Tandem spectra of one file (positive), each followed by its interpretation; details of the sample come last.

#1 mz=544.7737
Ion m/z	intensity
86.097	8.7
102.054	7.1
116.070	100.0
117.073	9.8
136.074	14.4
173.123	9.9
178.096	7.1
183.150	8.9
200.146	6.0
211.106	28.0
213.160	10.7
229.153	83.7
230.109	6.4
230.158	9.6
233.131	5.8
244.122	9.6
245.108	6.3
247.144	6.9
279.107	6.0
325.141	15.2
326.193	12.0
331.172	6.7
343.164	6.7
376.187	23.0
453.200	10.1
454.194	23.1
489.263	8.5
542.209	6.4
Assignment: By mass alone: 116.070 C5H10NO2+, 102.054 C4H8NO2+, 86.097 C5H12N+. Retention time: 3.7 min.

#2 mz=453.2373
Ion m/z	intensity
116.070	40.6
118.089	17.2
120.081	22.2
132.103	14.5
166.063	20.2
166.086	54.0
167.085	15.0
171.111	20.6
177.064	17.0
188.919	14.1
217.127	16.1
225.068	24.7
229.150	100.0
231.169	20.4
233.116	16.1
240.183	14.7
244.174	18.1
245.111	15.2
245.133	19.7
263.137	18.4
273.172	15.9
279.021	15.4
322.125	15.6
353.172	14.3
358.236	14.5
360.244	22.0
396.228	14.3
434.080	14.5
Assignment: Precursor loses C6H12O6 to 273.172. By mass alone: 116.070 C5H10NO2+. Retention time: 3.6 min.

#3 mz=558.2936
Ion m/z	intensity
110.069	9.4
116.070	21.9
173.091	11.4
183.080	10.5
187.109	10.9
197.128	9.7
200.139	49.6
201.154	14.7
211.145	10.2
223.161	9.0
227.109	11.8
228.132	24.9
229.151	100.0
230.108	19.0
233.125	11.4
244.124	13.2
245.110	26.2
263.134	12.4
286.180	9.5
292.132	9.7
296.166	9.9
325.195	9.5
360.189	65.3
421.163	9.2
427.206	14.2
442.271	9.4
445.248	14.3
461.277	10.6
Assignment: Best ion formula, uncertain: C28H40N5O7+. This scan alone may not settle the call. Retention time: 3.6 min.
Fragment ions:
- 110.069 C5H8N3+
- 116.070 C5H10NO2+
- 173.091 C7H13N2O3+
- 183.080 C13H11O+
- 197.128 C10H17N2O2+
- 200.139 C9H18N3O2+
- 227.109 C15H15O2+
- 233.125 C8H17N4O4+
- 244.124 C5H18N5O6+
- 263.134 C9H19N4O5+
- 286.180 C18H24NO2+
- 296.166 C19H22NO2+
- 421.163 C25H25O6+ (C3H15N5O lost)
- 442.271 C25H36N3O4+ (C3H4N2O3 lost)
- 461.277 C24H37N4O5+ (C4H3NO2 lost)

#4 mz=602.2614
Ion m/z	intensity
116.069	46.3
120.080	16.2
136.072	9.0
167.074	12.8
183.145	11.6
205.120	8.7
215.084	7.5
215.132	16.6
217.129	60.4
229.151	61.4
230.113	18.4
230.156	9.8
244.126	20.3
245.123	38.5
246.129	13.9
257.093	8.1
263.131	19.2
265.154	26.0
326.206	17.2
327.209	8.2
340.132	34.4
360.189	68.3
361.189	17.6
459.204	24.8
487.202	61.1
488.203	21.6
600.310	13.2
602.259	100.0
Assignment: Ion C29H40N5O7S+, likely [M+H]+ of C29H39N5O7S; structure open. Class: Polypeptides. This scan alone may not settle the call. Retention time: 3.5 min.
Fragment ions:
- 116.069 C5H10NO2+
- 120.080 C8H10N+
- 136.072 C3H10N3O3+
- 167.074 C6H15O3S+
- 215.132 C9H19N4S+
- 217.129 C8H17N4O3+
- 230.113 C9H16N3O4+
- 265.154 C14H21N2O3+
- 602.259 precursor
Possible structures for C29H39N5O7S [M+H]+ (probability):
- CSCCC(NC(=O)C1CCC(=O)N1)C(=O)N1CCCC1C(=O)NC(Cc1ccccc1)C(=O)N1CCCC1C(=O)O (in silico), p=12%
- not listed, p=88%

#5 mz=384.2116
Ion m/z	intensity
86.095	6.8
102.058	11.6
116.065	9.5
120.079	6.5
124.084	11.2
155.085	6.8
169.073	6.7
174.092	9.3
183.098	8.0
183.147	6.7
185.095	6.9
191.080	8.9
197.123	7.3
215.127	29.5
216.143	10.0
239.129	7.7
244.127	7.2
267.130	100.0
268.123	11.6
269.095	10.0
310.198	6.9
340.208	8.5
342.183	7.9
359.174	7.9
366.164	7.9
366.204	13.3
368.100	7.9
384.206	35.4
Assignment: Ion C18H30N3O6+, likely [M+H]+ of C18H29N3O6; structure open. This scan alone may not settle the call. Retention time: 3.6 min.
Fragment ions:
- 86.095 C5H12N+
- 120.079 C8H10N+
- 155.085 C12H11+
- 174.092 C11H12NO+
- 183.098 C5H15N2O5+
- 183.147 C10H19N2O+
- 185.095 C13H13O+ (C5H17N3O5 lost)
- 191.080 C10H11N2O2+ (C8H19NO4 lost)
- 215.127 C11H19O4+ (C7H11N3O2 lost)
- 239.129 C13H19O4+ (C5H11N3O2 lost)
- 244.127 C10H18N3O4+ (C8H12O2 lost)
- 267.130 C13H19N2O4+ (C5H11NO2 lost)
- 366.204 C18H28N3O5+ (H2O lost)

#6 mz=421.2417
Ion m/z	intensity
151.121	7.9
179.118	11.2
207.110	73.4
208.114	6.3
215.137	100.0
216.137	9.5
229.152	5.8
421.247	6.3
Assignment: Ion C21H33N4O5+, likely [M+H]+ of C21H32N4O5; structure open. Class: Carboxylic acids and derivatives. Retention time: 3.6 min.
Fragment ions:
- 179.118 C10H15N2O+
- 215.137 C10H19N2O3+
- 216.137 C14H18NO+
- 229.152 C11H21N2O3+ (C10H12N2O2 lost)
- 421.247 precursor

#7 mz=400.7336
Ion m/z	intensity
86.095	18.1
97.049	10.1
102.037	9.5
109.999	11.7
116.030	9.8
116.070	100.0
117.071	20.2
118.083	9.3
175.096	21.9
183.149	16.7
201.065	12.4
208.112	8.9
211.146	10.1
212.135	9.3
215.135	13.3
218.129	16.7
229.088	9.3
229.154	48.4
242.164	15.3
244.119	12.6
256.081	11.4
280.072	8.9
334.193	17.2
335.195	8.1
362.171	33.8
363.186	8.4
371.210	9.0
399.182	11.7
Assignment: By mass alone: 116.070 C5H10NO2+, 97.049 C3H5N4+, 86.095 C5H12N+. Often a marker: 86.095 (leucine or isoleucine immonium); isomers are possible. Retention time: 3.7 min.

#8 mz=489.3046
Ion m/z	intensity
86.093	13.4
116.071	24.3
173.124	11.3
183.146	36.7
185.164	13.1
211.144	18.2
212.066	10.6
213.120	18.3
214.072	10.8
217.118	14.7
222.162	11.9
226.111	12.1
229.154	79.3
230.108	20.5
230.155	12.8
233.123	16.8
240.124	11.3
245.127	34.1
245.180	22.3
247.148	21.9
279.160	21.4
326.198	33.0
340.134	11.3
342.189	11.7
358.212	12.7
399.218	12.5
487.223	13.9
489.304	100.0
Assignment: Best ion formula, uncertain: C26H41N4O5+. This scan alone may not settle the call. Retention time: 3.4 min.
Fragment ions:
- 116.071 C5H10NO2+
- 185.164 C10H21N2O+
- 211.144 C11H19N2O2+
- 212.066 C8H10N3O4+
- 213.120 C5H17N4O5+
- 214.072 C9H12NO5+
- 217.118 C9H17N2O4+
- 229.154 C11H21N2O3+
- 233.123 C8H17N4O4+
- 240.124 C12H18NO4+
- 245.127 C14H17N2O2+
- 247.148 C19H19+
- 279.160 C16H23O4+
- 399.218 C24H31O5+ (C2H10N4 lost)
- 489.304 precursor

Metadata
Organism: Staphylococcus capitis
Instrument: maXis
Preparation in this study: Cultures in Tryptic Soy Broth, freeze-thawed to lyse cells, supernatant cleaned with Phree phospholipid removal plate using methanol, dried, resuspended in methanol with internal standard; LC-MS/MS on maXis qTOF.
Study design: Staphylococcus strains isolated from healthy human skin were cultured and their extracts analysed by LC-MS/MS. The data were used to find non-ribosomal peptides (e.g. lugdunin) by matching spectra to genomes. Some extracts were cleaned with a phospholipid removal kit and others were not.
Sample metadata: medium: Tryptic Soy Broth; setting: healthy human skin isolate; material: bacterial culture supernatant extract; extract: methanol
Data set: Staphylococcus healthy skin isolates
MassIVE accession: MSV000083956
